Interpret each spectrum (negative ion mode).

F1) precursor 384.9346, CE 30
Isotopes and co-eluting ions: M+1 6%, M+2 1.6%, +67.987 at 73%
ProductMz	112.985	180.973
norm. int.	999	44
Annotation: Reads as salt cluster ion (C6O6F9Na2-). Confidence 0.96. Retention 14.4 min.

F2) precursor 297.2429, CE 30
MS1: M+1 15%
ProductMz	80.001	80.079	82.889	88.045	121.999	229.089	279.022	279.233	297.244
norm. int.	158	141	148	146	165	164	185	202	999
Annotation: Ion formula probably C18H33O3-. Retention 14.3 min.

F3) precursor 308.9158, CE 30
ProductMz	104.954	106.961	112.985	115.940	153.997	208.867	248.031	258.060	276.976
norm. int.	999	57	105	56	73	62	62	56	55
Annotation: Reads as inorganic or metal-containing ion. Confidence 0.65. The spectrum may be mixed. Retention 14.3 min.

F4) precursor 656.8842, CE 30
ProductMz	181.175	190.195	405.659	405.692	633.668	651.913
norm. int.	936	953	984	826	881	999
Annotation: Reads as inorganic or metal-containing ion. Confidence 0.65. Retention 14.3 min.

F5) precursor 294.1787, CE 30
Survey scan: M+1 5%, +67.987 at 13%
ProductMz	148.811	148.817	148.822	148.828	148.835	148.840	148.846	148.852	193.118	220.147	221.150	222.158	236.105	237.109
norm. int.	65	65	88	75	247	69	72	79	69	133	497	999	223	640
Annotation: The ion is C17H25O4-. What was isolated is the M+1 isotope of that ion. Retention 14.4 min.

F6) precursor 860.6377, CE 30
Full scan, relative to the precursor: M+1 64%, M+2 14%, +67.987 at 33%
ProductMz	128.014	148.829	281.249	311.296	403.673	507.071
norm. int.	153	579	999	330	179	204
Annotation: C47H91NO10P-; most likely C46H90NO8P as [M+HCOO]-. No structure assigned. Retention 14.3 min.

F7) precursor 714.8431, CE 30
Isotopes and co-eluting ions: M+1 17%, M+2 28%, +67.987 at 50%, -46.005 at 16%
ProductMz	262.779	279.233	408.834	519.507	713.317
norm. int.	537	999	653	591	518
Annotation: Reads as salt cluster ion (C10H10O20ClNa10-). This scan alone may not settle the call. Confidence 0.76. Retention 14.3 min.

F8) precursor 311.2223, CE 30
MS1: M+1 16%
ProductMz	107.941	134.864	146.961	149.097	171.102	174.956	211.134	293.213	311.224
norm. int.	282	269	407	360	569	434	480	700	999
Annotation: Ion formula probably C18H31O4-. Confidence 0.67. Retention 14.3 min.
Peak assignments: m/z 311.224 C18H31O4- (precursor); m/z 293.213 C18H29O3-; m/z 211.134 C12H19O3-; m/z 171.102 C9H15O3-; m/z 149.097 C10H13O-

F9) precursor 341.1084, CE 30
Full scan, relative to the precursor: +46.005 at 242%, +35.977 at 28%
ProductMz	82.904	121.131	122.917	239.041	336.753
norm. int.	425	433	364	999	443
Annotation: Ion formula probably C12H21O11-. Some main peaks are unassigned, so the spectrum may be mixed. Retention 14.3 min.

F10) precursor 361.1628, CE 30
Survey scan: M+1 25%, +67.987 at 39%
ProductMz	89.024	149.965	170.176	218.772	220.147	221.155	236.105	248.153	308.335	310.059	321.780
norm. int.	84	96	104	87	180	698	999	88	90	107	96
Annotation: Tentatively CC(C)(C)C1=CC(O)(CCC(=O)O)C=C(C(C)(C)C)C1=O (C17H26O4, [M-H+HCOONa]-). This ion alone may not settle the call. Confidence 0.61. Retention 14.3 min.
Peak assignments: m/z 236.105 C13H16O4-•; m/z 221.155 C14H21O2-; m/z 220.147 C14H20O2-•; m/z 89.024 C3H5O3-

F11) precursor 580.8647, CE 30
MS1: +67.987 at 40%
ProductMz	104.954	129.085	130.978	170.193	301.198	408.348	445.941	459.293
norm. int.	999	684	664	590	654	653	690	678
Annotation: Reads as inorganic or metal-containing ion. This scan alone may not settle the call. Confidence 0.78. Retention 14.3 min.

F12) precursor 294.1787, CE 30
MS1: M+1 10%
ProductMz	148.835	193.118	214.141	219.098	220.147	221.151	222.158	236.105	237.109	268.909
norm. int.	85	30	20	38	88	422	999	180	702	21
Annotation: The ion is C17H25O4-. What was isolated is the M+1 isotope of that ion. Retention 14.3 min.

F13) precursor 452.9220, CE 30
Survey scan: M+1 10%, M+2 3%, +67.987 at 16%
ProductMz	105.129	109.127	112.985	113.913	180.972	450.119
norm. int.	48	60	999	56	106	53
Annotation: Reads as inorganic or metal-containing ion. Confidence 0.65. Retention 14.3 min.

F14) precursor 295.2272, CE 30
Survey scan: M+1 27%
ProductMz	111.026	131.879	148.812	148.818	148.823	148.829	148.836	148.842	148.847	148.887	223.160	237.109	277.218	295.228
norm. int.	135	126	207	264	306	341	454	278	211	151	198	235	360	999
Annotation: Ion formula probably C18H31O3-. This scan alone may not settle the call. Some main peaks are unassigned, so the spectrum may be mixed. Retention 14.4 min.

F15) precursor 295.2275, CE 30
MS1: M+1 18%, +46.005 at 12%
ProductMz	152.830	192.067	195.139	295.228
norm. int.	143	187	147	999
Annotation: The ion is C18H31O3-. Retention 14.3 min.

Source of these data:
Species: Helicoverpa armigera
MS platform: Thermo Fusion Tribrid Orbitrap
Preparation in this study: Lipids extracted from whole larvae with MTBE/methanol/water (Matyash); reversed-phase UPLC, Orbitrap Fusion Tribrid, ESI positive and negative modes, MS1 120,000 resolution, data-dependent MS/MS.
Material: whole larvae
Time: early response (0.5-6 h)
Medium: artificial diet
Method: negative mode
Treatment: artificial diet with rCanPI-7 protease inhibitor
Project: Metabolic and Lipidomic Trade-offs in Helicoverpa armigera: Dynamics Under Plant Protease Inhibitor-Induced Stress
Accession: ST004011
